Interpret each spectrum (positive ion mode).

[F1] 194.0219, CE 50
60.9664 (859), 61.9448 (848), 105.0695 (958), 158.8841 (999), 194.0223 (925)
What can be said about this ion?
Reads as inorganic or metal-containing ion. Estimated probability 0.65. tR 499 s.

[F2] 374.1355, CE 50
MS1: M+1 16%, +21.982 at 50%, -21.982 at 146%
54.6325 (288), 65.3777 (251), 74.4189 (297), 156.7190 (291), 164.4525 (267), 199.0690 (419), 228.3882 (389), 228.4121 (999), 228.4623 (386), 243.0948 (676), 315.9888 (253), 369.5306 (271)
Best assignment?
Ion formula C13H25N3NaO6S+; adduct and structure open. A better scan would help confirm this. Much of the strong signal is not assigned to this ion. tR 511 s.

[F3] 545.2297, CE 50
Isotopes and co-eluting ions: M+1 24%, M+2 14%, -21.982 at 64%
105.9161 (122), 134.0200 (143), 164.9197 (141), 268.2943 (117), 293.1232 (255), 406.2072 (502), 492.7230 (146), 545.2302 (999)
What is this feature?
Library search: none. No confident formula. tR 510 s.

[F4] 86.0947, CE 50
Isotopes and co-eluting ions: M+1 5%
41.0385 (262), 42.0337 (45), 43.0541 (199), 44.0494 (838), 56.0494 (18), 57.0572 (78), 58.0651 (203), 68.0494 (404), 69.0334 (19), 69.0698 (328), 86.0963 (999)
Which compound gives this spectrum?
Ion C5H12N+, likely [M+H]+ of C5H11N; structure open. Estimated probability 0.81. tR 555 s.
Peak assignments: 86.0963: C5H12N+ precursor; 69.0698: C5H9+ (loss of NH3); 58.0651: C3H8N+ (loss of C2H4); 44.0494: C2H6N+ (loss of C3H6); 43.0541: C3H7+ (loss of C2H5N); 42.0337: C2H4N+ (loss of C3H8); 41.0385: C3H5+ (loss of C2H7N)

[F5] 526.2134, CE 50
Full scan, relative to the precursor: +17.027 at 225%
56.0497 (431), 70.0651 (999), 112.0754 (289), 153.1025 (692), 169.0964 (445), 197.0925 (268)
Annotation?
Tentative composition C22H32N5O10+. Another ion of the same compound would help confirm this. Estimated probability 0.84. tR 674 s.
Peak assignments: 197.0925: C9H13N2O3+; 169.0964: C8H13N2O2+; 153.1025: C8H13N2O+; 112.0754: C6H10NO+; 70.0651: C4H8N+; 56.0497: C3H6N+

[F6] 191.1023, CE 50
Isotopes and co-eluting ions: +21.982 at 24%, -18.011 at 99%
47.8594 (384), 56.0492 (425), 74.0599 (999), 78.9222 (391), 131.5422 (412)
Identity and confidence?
Ion C7H15N2O4+, likely [M+H]+ of C7H14N2O4; structure open. Class: Carboxylic acids and derivatives. Estimated probability 0.79. tR 632 s.
Candidates for C7H14N2O4 [M+H]+, with the chance of each: H-thr-ala-oh, CC(NC(=O)C(N)C(C)O)C(=O)O, p=9%; Rhizobitoxine, NC(CO)COC=CC(N)C(=O)O, p=4%; not listed, p=87%
Peak assignments: 74.0599: C3H8NO+; 56.0492: C3H6N+

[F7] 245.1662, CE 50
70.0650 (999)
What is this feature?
Tentative composition C12H23N2O3+. What was isolated is the M+2 isotope of that ion. Estimated probability 0.65. The spectrum may be mixed. tR 621 s.

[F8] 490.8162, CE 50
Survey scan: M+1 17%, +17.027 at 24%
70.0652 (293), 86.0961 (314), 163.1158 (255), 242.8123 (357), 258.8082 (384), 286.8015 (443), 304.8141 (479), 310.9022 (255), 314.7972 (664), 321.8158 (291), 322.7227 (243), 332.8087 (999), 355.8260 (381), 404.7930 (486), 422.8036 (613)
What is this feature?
Reads as inorganic or metal-containing ion. Estimated probability 0.80. tR 628 s.

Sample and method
Instrument: Thermo Orbitrap Exploris 240
Sample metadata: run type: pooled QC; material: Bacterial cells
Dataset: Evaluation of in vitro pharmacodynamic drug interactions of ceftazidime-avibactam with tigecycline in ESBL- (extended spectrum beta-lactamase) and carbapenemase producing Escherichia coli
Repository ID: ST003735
